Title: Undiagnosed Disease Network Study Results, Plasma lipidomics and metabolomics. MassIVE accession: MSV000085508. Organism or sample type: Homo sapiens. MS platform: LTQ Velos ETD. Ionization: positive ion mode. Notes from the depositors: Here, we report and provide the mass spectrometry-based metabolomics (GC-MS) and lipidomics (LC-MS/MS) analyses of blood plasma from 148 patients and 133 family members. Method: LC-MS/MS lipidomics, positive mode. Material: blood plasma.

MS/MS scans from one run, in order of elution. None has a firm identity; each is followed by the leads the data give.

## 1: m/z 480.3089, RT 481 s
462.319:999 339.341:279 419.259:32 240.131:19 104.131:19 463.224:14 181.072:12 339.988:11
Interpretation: Best ion formula, uncertain: C23H47NO7P+. This scan alone may not settle the call. Some main peaks are unassigned, so the spectrum may be mixed.

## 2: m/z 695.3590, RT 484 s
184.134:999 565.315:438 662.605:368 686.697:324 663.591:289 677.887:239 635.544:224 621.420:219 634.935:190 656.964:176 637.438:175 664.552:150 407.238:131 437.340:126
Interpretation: Best ion formula, uncertain: C35H57N2O8P2+. Another ion of the same compound would help confirm this.

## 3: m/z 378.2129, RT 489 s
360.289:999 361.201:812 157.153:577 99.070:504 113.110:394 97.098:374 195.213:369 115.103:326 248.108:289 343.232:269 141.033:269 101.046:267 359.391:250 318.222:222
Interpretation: Best ion formula, uncertain: C17H32NO8+. This scan alone may not settle the call. Some main peaks are unassigned, so the spectrum may be mixed.

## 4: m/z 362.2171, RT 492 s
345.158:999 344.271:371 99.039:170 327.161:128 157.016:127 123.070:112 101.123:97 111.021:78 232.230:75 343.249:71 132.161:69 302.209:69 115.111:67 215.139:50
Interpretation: Ion formula C17H32NO7+; adduct and structure open. This scan alone may not settle the call. Some main peaks are unassigned, so the spectrum may be mixed.

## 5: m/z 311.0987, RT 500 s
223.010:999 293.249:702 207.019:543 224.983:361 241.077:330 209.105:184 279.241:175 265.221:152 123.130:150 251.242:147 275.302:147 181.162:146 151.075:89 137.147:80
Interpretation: Likely siloxane background ion. This scan alone may not settle the call.

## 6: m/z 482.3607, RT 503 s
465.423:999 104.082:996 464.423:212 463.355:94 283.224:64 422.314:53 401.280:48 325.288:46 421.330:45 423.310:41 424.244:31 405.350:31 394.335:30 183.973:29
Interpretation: Ion formula C24H53NO6P+; adduct and structure open. This scan alone may not settle the call. Some main peaks are unassigned, so the spectrum may be mixed.

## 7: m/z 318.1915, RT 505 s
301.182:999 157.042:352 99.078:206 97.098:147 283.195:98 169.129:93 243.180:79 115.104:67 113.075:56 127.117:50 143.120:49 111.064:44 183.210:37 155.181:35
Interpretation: Ion formula C15H28NO6+; adduct and structure open. This scan alone may not settle the call. Some main peaks are unassigned, so the spectrum may be mixed.

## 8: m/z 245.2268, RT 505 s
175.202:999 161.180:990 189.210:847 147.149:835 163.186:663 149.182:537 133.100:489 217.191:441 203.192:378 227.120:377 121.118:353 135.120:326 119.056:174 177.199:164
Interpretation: Ion formula C18H29+; adduct and structure open. Possibly formed in the source. Some main peaks are unassigned, so the spectrum may be mixed.

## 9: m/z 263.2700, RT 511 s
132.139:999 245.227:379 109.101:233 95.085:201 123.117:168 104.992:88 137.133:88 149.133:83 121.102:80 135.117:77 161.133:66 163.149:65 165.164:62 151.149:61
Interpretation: Best ion formula, uncertain: C14H35N2O2+. This scan alone may not settle the call.
Assigned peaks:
- 137.133 C10H17+
- 135.117 C10H15+
- 132.139 C7H18NO+
- 123.117 C9H15+
- 121.102 C9H13+
- 109.101 C8H13+
- 95.085 C7H11+

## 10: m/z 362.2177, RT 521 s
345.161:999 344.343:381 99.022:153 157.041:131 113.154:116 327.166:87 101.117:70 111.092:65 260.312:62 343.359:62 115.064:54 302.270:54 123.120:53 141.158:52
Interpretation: Ion formula C17H32NO7+; adduct and structure open. This scan alone may not settle the call. Some main peaks are unassigned, so the spectrum may be mixed.

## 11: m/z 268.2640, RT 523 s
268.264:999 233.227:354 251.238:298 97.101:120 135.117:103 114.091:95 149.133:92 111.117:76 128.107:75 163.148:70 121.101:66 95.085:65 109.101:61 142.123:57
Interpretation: Tentatively the lipid FA 17:1 amide (C17H33NO, [M+H]+).
Assigned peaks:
- 268.264 C17H34NO+ (precursor)
- 251.238 C17H31O+ loss of NH3
- 233.227 C17H29+ loss of H2O + NH3
- 142.123 C8H16NO+
- 135.117 C10H15+
- 128.107 C7H14NO+
- 121.101 C9H13+
- 114.091 C6H12NO+
- 111.117 C8H15+
- 109.101 C8H13+
- 97.101 C7H13+
- 95.085 C7H11+

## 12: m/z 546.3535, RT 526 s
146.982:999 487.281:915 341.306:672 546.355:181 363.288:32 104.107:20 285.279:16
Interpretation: Likely the lipid LPC 18:0 (C26H54NO7P, [M+Na]+).
Assigned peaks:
- 546.355 C26H54NNaO7P+ (precursor)
- 487.281 C23H45NaO7P+ loss of C3H9N
- 341.306 C21H41O3+
- 146.982 C2H5NaO4P+

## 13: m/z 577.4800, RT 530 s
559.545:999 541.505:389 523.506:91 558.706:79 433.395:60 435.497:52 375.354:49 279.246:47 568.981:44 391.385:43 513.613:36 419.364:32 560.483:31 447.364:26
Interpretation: Ion formula C36H65O5+; adduct and structure open. This scan alone may not settle the call. Some main peaks are unassigned, so the spectrum may be mixed.

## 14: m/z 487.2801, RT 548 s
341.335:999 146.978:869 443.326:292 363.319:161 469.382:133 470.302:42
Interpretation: Best ion formula, uncertain: C23H45NaO7P+. This scan alone may not settle the call.

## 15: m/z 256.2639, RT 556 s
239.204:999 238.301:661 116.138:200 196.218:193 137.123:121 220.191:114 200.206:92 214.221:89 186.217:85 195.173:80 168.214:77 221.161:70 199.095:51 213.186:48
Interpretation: Best ion formula, uncertain: C16H34NO+. This scan alone may not settle the call.

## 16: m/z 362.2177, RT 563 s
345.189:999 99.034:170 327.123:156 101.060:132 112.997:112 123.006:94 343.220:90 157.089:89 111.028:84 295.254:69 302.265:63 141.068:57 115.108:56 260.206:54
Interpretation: Ion formula C17H32NO7+; adduct and structure open. This scan alone may not settle the call.

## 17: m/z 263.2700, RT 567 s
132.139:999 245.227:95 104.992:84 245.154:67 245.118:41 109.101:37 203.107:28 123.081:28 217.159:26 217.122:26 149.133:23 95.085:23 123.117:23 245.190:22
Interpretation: Best ion formula, uncertain: C14H35N2O2+.
Assigned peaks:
- 132.139 C7H18NO+

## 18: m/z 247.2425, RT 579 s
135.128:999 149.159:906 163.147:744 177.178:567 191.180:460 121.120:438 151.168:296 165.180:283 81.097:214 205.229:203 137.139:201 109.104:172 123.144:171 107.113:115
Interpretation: Ion formula C18H31+; adduct and structure open. This scan alone may not settle the call. Some main peaks are unassigned, so the spectrum may be mixed.

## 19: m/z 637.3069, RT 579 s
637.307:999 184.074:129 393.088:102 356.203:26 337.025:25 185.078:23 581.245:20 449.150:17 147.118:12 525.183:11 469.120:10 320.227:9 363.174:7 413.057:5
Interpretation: Losses from the precursor: C4H8 to 581.245. Small ions: 147.118 C11H15+.

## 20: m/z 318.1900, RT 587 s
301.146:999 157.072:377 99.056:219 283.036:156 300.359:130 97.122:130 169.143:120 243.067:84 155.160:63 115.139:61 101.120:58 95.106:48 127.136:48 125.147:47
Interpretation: Ion formula C15H28NO6+; adduct and structure open. This scan alone may not settle the call. Some main peaks are unassigned, so the spectrum may be mixed.

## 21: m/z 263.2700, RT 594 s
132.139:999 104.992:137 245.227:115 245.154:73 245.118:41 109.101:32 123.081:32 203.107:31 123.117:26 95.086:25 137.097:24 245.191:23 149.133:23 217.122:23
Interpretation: Best ion formula, uncertain: C14H35N2O2+.
Assigned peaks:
- 132.139 C7H18NO+

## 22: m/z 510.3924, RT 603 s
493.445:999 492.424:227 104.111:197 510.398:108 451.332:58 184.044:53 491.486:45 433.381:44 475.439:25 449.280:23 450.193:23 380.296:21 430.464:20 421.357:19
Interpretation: Best ion formula, uncertain: C26H57NO6P+. Some main peaks are unassigned, so the spectrum may be mixed.

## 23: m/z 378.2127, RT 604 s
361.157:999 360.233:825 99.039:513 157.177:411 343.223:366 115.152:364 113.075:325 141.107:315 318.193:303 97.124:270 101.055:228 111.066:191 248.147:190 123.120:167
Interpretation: Best ion formula, uncertain: C17H32NO8+. This scan alone may not settle the call. Some main peaks are unassigned, so the spectrum may be mixed.

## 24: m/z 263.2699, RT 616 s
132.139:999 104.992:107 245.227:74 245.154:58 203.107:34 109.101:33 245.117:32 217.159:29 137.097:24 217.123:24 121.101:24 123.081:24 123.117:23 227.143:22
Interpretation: Best ion formula, uncertain: C14H35N2O2+.
Assigned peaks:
- 132.139 C7H18NO+

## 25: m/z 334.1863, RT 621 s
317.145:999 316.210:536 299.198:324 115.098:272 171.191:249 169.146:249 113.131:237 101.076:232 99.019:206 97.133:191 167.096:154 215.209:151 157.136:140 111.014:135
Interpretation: Small ions: 115.098 C4H11N4+, 99.019 C3H3N2O2+.

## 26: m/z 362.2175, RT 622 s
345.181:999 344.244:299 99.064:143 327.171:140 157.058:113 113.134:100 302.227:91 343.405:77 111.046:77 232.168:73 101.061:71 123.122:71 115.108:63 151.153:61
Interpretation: Ion formula C17H32NO7+; adduct and structure open. This scan alone may not settle the call.

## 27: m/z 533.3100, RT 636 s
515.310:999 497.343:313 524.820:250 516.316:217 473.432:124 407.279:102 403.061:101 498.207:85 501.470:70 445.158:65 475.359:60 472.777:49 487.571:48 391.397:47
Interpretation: Best ion formula, uncertain: C30H45O8+. This scan alone may not settle the call. Some main peaks are unassigned, so the spectrum may be mixed.

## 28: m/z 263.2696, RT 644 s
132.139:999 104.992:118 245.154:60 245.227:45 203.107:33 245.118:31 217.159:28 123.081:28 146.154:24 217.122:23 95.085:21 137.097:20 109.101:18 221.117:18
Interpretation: Best ion formula, uncertain: C14H35N2O2+.
Assigned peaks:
- 132.139 C7H18NO+

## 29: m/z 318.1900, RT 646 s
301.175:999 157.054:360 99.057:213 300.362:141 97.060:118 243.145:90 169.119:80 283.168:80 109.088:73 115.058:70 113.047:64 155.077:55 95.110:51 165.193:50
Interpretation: Ion formula C15H28NO6+; adduct and structure open. This scan alone may not settle the call. Some main peaks are unassigned, so the spectrum may be mixed.
